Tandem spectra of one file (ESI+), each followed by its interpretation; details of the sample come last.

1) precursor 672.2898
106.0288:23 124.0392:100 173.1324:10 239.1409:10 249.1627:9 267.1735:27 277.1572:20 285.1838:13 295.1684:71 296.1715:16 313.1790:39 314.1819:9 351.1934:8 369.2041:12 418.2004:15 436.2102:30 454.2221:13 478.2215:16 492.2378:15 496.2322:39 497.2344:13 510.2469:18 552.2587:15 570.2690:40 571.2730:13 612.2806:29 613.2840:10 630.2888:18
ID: Ranked ion formulas (unconfirmed): C31H46NO15+ (100% of fragment height). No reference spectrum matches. Observed at 1.6 min.

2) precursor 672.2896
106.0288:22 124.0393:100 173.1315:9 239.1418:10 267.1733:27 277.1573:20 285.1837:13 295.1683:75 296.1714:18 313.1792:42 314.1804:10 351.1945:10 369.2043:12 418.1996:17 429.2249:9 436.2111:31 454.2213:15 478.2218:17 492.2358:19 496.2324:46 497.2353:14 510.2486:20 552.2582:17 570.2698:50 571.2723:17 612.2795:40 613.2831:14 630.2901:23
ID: Ranked ion formulas (unconfirmed): C31H46NO15+ (100% of fragment height). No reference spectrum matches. Observed at 1.6 min.

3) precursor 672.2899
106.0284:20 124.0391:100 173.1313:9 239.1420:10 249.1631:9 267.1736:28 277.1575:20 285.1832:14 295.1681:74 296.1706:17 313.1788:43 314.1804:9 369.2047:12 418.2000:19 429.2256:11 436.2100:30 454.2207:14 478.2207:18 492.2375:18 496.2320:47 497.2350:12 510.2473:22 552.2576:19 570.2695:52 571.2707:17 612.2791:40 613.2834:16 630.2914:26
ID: Ranked ion formulas (unconfirmed): C31H46NO15+ (100% of fragment height). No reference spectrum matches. Observed at 1.6 min.

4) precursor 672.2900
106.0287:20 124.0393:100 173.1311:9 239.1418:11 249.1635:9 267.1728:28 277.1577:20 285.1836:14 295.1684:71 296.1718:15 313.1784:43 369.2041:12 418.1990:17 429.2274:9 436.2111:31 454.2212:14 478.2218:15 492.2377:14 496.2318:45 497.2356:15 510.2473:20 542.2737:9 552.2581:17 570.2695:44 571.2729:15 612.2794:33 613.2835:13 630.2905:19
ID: Ranked ion formulas (unconfirmed): C31H46NO15+ (100% of fragment height). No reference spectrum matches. Observed at 1.6 min.

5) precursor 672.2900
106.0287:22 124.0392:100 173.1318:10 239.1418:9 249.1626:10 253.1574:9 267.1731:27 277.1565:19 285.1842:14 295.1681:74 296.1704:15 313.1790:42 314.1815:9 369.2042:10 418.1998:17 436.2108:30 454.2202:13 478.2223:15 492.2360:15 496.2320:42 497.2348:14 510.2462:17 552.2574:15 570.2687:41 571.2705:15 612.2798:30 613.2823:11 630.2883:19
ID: Ranked ion formulas (unconfirmed): C31H46NO15+ (100% of fragment height). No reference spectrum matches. Observed at 1.6 min.

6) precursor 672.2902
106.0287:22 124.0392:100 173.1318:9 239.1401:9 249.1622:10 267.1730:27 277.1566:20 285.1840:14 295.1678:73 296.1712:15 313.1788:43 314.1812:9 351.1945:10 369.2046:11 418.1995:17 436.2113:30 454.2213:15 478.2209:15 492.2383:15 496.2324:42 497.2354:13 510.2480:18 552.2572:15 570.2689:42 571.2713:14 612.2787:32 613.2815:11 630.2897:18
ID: Ranked ion formulas (unconfirmed): C31H46NO15+ (100% of fragment height). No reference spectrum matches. Observed at 1.6 min.

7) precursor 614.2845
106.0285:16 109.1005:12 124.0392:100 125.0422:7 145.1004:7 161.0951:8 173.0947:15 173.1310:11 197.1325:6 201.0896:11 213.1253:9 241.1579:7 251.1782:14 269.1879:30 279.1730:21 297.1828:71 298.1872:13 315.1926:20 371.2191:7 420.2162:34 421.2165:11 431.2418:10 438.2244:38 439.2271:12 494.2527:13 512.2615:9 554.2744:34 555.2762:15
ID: Ranked ion formulas (unconfirmed): C29H44NO13+ (100% of fragment height). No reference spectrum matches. Observed at 1.6 min.

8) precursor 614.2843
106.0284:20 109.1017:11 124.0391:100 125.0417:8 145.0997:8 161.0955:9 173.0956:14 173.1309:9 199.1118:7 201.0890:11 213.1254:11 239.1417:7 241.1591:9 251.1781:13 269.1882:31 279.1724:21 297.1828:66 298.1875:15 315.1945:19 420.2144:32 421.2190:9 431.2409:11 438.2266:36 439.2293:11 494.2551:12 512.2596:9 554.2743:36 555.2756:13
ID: Fragments with one fitting formula: 109.1017 C8H13+. Ranked ion formulas (unconfirmed): C29H44NO13+ (100% of fragment height). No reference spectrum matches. Observed at 1.7 min.

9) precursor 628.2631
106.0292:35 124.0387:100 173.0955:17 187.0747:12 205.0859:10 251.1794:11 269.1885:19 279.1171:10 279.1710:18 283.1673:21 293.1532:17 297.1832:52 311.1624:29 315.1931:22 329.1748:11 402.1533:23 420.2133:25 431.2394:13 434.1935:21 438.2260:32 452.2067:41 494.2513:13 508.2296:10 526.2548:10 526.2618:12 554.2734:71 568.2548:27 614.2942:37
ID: Ranked ion formulas (unconfirmed): C29H42NO14+ (94% of fragment height). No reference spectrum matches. Observed at 1.7 min.

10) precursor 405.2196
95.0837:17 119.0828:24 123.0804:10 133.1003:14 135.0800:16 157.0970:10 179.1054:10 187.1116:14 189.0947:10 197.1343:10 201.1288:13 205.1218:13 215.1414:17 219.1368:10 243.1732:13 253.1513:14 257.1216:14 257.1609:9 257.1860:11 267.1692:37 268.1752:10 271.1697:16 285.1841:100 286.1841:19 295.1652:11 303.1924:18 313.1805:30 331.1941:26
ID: Ranked ion formulas (unconfirmed): C22H33N2O3S+ (100% of fragment height). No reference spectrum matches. Observed at 1.7 min.

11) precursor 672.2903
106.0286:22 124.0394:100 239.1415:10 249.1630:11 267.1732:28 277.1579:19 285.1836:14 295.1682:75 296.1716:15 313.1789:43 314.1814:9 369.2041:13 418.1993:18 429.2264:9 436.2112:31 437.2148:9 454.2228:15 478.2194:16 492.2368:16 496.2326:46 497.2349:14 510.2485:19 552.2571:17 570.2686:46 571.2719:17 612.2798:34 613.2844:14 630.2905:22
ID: Ranked ion formulas (unconfirmed): C31H46NO15+ (100% of fragment height). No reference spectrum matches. Observed at 1.8 min.

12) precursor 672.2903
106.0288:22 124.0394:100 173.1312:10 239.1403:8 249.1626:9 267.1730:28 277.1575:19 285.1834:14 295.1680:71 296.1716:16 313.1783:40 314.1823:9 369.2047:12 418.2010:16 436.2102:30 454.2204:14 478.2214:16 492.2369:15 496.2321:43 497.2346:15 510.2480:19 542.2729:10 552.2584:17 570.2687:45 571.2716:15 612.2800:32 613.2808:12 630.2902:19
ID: Ranked ion formulas (unconfirmed): C31H46NO15+ (100% of fragment height). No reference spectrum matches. Observed at 1.8 min.

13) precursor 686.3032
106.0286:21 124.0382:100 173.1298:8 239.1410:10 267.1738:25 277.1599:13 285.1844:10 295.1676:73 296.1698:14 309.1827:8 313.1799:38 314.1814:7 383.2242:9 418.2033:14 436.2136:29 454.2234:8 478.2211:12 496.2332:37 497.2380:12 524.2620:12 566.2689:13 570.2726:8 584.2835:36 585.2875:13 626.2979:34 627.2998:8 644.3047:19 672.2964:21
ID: Ranked ion formulas (unconfirmed): C32H48NO15+ (100% of fragment height). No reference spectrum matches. Observed at 1.8 min.

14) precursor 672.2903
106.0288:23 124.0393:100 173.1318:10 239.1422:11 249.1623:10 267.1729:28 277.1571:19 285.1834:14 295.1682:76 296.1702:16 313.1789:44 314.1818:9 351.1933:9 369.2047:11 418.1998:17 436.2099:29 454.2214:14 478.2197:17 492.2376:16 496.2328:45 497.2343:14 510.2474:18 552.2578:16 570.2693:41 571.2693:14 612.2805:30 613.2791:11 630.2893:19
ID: Ranked ion formulas (unconfirmed): C31H46NO15+ (100% of fragment height). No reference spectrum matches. Observed at 1.8 min.

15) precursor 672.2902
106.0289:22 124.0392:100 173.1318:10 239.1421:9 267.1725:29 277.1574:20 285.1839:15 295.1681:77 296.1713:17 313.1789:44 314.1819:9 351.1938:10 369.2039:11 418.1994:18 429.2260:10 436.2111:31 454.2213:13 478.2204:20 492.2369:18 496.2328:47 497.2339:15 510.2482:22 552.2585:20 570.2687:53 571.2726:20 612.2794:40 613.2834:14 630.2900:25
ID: Ranked ion formulas (unconfirmed): C31H46NO15+ (100% of fragment height). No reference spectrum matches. Observed at 1.8 min.

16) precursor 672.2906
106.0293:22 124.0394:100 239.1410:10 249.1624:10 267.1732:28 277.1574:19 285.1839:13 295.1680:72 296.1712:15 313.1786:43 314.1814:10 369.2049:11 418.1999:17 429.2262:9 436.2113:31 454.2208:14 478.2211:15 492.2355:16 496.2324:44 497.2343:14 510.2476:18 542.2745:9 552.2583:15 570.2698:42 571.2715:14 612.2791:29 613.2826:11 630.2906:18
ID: Ranked ion formulas (unconfirmed): C31H46NO15+ (100% of fragment height). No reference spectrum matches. Observed at 1.8 min.

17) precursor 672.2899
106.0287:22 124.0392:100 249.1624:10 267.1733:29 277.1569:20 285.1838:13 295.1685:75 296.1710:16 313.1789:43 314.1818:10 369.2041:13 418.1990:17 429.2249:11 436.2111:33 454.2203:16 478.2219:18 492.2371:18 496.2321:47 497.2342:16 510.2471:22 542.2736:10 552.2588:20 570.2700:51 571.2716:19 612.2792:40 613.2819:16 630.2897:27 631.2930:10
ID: Ranked ion formulas (unconfirmed): C31H46NO15+ (100% of fragment height). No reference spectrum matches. Observed at 1.9 min.

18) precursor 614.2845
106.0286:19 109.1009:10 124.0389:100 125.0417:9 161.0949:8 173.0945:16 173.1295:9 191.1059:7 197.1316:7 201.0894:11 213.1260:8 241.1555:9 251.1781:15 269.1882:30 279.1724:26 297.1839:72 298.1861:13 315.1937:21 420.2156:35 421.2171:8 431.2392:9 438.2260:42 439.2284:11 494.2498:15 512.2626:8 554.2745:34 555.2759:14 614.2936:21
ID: Ranked ion formulas (unconfirmed): C29H44NO13+ (97% of fragment height). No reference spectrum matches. Observed at 1.9 min.

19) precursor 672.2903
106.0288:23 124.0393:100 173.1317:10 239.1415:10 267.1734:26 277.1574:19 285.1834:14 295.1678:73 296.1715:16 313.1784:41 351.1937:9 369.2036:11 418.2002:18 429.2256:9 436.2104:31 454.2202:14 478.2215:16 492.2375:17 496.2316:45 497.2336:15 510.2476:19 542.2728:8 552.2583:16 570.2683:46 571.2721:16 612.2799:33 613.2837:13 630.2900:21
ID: Ranked ion formulas (unconfirmed): C31H46NO15+ (100% of fragment height). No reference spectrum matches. Observed at 1.9 min.

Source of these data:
Source given for the study: eudicotyledons
Mass spectrometer: Maxis II q-TOF
Preparation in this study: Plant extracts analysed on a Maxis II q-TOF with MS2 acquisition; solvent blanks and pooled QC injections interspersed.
Material: stem
Data set: Various plant parts
MassIVE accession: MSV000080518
